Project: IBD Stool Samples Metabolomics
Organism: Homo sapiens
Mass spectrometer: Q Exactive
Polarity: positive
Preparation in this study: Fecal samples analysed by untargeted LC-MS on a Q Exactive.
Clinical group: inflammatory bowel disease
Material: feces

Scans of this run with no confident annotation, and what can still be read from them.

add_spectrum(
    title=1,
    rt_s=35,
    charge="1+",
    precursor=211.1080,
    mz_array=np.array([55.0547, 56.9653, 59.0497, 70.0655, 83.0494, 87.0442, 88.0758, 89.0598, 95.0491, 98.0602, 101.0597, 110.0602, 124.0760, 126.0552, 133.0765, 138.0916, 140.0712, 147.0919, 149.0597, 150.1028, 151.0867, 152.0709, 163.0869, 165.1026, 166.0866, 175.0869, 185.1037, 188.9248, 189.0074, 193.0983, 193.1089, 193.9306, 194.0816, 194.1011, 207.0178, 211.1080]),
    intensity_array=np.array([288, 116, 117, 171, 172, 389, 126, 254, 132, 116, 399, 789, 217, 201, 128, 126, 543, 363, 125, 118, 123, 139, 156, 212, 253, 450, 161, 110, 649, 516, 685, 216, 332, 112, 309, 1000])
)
Likely formula C10H14N2O3 ([M+H]+, ion C10H15N2O3+). (p = 0.80).
Peak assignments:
211.1080 C10H15N2O3+ (precursor)
194.0816 C10H12NO3+ (NH3 lost)
193.0983 C10H13N2O2+ (H2O lost)
175.0869 C10H11N2O+ (2 H2O lost)
166.0866 C9H12NO2+ (CH3NO lost)
165.1026 C9H13N2O+ (CH2O2 lost)
163.0869 C9H11N2O+ (CH4O2 lost)
152.0709 C8H10NO2+ (C2H5NO lost)
151.0867 C8H11N2O+ (C2H4O2 lost)
149.0597 C9H9O2+ (CH6N2O lost)
147.0919 C9H11N2+ (CH2O2 + H2O lost)
140.0712 C7H10NO2+ (C3H5NO lost)
138.0916 C8H12NO+ (C2H3NO2 lost)
133.0765 C8H9N2+ (C2H6O3 lost)
126.0552 C6H8NO2+ (C4H7NO lost)
124.0760 C7H10NO+ (C3H5NO2 lost)
110.0602 C6H8NO+
101.0597 C5H9O2+
98.0602 C5H8NO+
95.0491 C6H7O+
89.0598 C4H9O2+
88.0758 C4H10NO+
87.0442 C4H7O2+
83.0494 C5H7O+
70.0655 C4H8N+
59.0497 C3H7O+
55.0547 C4H7+

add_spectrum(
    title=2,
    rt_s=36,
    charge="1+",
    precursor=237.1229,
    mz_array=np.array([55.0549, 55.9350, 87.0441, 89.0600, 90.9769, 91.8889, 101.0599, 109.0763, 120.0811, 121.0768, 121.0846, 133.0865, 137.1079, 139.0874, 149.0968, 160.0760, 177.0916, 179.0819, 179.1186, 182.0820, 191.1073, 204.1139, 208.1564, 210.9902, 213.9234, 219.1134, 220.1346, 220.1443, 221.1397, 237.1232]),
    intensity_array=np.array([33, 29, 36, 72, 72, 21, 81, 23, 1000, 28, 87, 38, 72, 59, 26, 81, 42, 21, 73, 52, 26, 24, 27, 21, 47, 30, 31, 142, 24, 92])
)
Likely formula C12H16N2O3 ([M+H]+, ion C12H17N2O3+). This scan alone may not settle the call. (p = 0.87).
Peak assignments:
237.1232 C12H17N2O3+ (precursor)
182.0820 C9H12NO3+ (C3H5N lost)
179.1186 C10H15N2O+ (C2H2O2 lost)
177.0916 C11H13O2+ (CH4N2O lost)
160.0760 C10H10NO+ (C2H7NO2 lost)
139.0874 C7H11N2O+ (C5H6O2 lost)
137.1079 C8H13N2+
120.0811 C8H10N+
101.0599 C5H9O2+

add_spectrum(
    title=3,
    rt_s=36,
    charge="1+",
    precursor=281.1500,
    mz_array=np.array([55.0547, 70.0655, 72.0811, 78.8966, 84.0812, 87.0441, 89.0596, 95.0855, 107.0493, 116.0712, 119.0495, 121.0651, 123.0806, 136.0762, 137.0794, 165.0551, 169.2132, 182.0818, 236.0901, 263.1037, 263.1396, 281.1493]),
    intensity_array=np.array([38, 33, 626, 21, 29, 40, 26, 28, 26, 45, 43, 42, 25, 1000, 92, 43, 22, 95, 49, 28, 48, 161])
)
Tentatively Val-Tyr, CC(C)C(N)C(=O)NC(Cc1ccc(O)cc1)C(=O)O or a related isomer (C14H20N2O4, [M+H]+). Class: Carboxylic acids and derivatives. (p = 0.68).
Candidates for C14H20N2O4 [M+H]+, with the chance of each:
Val-Tyr, CC(C)C(N)C(=O)NC(Cc1ccc(O)cc1)C(=O)O 0.22
Tyrosyl-Valine, CC(C)C(NC(=O)C(N)Cc1ccc(O)cc1)C(=O)O 0.05
something else 0.73
Peak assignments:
281.1493 C14H21N2O4+ (precursor)
263.1396 C14H19N2O3+ (H2O lost)
182.0818 C9H12NO3+ (C5H9NO lost)
165.0551 C9H9O3+
136.0762 C8H10NO+
121.0651 C8H9O+
119.0495 C8H7O+
116.0712 C5H10NO2+
72.0811 C4H10N+

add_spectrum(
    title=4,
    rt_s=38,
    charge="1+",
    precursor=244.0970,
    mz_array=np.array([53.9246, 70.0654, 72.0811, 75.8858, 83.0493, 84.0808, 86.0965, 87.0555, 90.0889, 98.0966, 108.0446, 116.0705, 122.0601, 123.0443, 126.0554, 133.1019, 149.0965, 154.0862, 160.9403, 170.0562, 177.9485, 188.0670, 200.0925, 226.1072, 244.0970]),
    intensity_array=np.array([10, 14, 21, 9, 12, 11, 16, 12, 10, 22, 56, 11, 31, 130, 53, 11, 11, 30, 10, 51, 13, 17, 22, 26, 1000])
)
Best ion formula, uncertain: C14H14NO3+. (p = 0.73).
Candidates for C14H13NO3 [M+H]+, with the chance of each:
N-[(3,4-dihydroxyphenyl)methyl]benzamide, O=C(NCc1ccc(O)c(O)c1)c1ccccc1 0.11
4-{(E)-[(2-methoxyphenyl)imino]methyl}benzene-1,3-diol, COc1ccccc1N=Cc1ccc(O)cc1O 0.06
something else 0.83
Peak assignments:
244.0970 C14H14NO3+ (precursor)
126.0554 C6H8NO2+
123.0443 C7H7O2+
122.0601 C7H8NO+
108.0446 C6H6NO+
83.0493 C5H7O+
70.0654 C4H8N+

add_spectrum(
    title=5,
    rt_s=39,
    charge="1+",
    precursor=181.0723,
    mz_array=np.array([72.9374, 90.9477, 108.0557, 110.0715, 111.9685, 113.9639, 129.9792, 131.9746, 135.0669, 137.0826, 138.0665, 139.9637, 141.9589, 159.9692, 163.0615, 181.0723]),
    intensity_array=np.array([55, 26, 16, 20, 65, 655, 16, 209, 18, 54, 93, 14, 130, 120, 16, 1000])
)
Composition C7H9N4O2+; not identified further. Much of the strong signal is not assigned to this ion.

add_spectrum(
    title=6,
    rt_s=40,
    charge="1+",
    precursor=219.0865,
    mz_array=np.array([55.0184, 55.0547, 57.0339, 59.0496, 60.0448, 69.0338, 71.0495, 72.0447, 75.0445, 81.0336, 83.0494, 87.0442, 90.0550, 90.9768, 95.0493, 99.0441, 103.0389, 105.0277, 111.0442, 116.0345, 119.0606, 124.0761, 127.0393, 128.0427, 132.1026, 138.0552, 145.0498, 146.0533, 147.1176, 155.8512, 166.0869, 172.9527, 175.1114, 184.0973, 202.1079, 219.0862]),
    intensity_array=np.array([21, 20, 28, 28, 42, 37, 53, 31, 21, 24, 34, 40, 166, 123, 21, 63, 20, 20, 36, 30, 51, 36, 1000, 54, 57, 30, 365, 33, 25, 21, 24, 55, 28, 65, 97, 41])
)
Likely formula C9H14O6 ([M+H]+, ion C9H15O6+). (p = 0.71).
Peak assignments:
219.0862 C9H15O6+ (precursor)
145.0498 C6H9O4+ (C3H6O2 lost)
127.0393 C6H7O3+ (C3H8O3 lost)
99.0441 C5H7O2+
71.0495 C4H7O+

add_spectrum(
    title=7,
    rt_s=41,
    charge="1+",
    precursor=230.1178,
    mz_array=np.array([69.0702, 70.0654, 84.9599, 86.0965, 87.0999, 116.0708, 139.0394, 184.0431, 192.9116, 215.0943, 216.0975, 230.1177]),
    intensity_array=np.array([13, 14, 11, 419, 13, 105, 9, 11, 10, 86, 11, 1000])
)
Likely formula C14H15NO2 ([M+H]+, ion C14H16NO2+).

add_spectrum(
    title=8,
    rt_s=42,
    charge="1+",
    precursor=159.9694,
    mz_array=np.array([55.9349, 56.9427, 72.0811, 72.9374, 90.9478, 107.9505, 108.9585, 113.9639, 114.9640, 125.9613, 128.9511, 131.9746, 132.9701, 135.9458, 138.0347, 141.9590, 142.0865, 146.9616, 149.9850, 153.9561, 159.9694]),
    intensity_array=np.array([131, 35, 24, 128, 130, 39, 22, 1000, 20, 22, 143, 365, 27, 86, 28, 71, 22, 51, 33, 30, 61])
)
Reads as inorganic or metal-containing ion. (p = 0.80)

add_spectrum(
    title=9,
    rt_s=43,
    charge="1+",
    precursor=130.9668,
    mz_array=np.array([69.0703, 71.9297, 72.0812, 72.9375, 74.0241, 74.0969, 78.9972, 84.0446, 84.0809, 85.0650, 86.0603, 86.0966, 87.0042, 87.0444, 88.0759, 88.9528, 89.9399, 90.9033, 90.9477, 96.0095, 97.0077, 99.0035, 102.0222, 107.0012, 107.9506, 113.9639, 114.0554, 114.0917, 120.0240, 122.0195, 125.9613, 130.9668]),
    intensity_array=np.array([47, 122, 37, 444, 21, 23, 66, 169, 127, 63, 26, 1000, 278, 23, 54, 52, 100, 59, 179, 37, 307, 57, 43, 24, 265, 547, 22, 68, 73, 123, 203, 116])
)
Probably not a sample metabolite as such: iron adduct ion, FeC2H5NO2+. (p = 0.97)

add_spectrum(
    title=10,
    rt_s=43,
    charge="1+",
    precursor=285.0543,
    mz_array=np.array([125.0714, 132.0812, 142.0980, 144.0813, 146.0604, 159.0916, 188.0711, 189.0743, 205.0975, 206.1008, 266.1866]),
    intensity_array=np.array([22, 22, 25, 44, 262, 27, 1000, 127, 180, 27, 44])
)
Likely 3-(1H-indol-3-yl)-2-(sulfoamino)propanoic acid, O=C(O)C(Cc1c[nH]c2ccccc12)NS(=O)(=O)O (C11H12N2O5S, [M+H]+). (p = 0.71).
Candidates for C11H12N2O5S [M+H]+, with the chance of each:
3-(1H-indol-3-yl)-2-(sulfoamino)propanoic acid, O=C(O)C(Cc1c[nH]c2ccccc12)NS(=O)(=O)O 0.71
something else 0.29
Peak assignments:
205.0975 C11H13N2O2+ (SO3 lost)
188.0711 C11H10NO2+ (H3NO3S lost)
146.0604 C9H8NO+
144.0813 C10H10N+

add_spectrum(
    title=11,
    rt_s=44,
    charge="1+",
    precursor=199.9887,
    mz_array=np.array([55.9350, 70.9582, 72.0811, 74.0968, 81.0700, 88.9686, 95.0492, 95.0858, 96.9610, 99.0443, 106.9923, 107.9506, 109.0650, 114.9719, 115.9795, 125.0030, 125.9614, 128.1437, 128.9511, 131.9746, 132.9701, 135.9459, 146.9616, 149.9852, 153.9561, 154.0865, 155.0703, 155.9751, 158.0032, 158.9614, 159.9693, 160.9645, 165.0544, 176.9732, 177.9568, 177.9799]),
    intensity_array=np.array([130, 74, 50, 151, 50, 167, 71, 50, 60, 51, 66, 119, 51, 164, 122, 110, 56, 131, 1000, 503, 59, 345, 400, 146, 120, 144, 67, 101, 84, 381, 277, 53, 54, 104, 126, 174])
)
Reads as inorganic or metal-containing ion. (p = 0.80)

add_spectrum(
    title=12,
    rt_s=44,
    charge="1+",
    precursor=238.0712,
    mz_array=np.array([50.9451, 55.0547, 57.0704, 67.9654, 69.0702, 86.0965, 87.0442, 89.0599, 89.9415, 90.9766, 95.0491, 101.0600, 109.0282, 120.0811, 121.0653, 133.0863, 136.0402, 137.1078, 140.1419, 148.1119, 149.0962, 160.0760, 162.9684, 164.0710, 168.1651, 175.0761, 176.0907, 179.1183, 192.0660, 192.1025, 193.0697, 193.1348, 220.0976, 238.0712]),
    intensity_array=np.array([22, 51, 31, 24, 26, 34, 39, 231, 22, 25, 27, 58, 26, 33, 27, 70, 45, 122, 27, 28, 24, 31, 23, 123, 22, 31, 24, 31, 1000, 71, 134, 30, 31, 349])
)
Likely formula C11H11NO5 ([M+H]+, ion C11H12NO5+). (p = 0.90).
Peak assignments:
238.0712 C11H12NO5+ (precursor)
192.0660 C10H10NO3+ (CH2O2 lost)
164.0710 C9H10NO2+ (C2H2O3 lost)
136.0402 C7H6NO2+
101.0600 C5H9O2+
55.0547 C4H7+

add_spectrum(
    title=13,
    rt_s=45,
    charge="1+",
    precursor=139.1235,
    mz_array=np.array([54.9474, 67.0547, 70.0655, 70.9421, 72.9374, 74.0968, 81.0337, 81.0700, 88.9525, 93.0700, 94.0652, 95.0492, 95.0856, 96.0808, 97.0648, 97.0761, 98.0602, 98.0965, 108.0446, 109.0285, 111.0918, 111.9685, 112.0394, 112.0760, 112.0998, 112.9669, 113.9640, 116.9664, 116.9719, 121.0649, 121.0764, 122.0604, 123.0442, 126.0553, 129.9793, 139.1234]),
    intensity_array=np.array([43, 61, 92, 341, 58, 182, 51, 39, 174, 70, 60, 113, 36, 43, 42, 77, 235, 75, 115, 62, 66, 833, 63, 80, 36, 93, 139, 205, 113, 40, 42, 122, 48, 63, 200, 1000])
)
Best ion formula, uncertain: C8H15N2+. This spectrum alone may not be enough to confirm it. Much of the strong signal is not assigned to this ion.

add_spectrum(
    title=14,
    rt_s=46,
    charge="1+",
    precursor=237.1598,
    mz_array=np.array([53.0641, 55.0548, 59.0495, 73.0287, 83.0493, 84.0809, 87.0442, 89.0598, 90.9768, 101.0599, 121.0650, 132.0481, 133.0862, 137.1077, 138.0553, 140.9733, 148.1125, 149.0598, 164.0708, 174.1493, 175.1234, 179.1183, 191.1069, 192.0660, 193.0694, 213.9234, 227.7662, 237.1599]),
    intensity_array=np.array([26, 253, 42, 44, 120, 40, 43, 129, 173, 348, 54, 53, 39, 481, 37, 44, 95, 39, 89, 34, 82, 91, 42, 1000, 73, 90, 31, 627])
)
Composition C13H21N2O2+; not identified further. This scan alone may not settle the call. (p = 0.97).
Peak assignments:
237.1599 C13H21N2O2+ (precursor)
191.1069 C12H15O2+ (CH6N2 lost)
179.1183 C10H15N2O+ (C3H6O lost)
175.1234 C11H15N2+ (C2H6O2 lost)
164.0708 C9H10NO2+ (C4H11N lost)
148.1125 C10H14N+ (C3H7NO2 lost)
137.1077 C8H13N2+
121.0650 C8H9O+
101.0599 C5H9O2+
87.0442 C4H7O2+
84.0809 C5H10N+
83.0493 C5H7O+
73.0287 C3H5O2+
59.0495 C3H7O+
55.0548 C4H7+

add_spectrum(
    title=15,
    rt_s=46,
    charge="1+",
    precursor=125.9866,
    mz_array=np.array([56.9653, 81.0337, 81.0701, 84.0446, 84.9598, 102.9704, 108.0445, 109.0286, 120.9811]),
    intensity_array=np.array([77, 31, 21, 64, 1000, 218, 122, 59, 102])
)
Probably not a sample metabolite as such: calcium adduct ion, CaC3H4NO2+. (p = 0.65)

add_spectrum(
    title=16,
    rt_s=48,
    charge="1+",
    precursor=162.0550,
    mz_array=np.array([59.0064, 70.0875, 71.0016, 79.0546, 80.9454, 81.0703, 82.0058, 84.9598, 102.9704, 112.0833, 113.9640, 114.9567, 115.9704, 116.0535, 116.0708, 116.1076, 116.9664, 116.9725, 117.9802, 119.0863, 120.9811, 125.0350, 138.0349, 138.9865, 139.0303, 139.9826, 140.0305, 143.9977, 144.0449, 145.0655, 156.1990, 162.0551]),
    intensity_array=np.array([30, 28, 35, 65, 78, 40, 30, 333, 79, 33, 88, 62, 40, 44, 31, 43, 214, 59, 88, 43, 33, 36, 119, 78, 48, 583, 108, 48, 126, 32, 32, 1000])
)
Probably not a sample metabolite as such: magnesium adduct ion, MgC3H12N3OS+. (p = 0.56)
